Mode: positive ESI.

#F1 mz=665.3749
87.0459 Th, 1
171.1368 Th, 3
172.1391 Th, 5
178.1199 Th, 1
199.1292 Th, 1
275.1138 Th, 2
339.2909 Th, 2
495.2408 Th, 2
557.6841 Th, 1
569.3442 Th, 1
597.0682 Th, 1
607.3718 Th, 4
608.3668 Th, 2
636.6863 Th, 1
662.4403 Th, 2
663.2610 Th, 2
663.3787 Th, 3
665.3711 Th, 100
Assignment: Tentative composition C30H58NaO14+. Another ion of the same compound would help confirm this. Retention 303 s.

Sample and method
Sample origin: Homo sapiens
Mass spectrometer: maXis impact HD
Method: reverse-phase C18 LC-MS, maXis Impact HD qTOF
Extract: 90% ethanol-water
Material: stool (fecal swab)
Title: American Gut Phase 1 - Metabolomics
Tags: human, stool, fecal, metabolome
Accession: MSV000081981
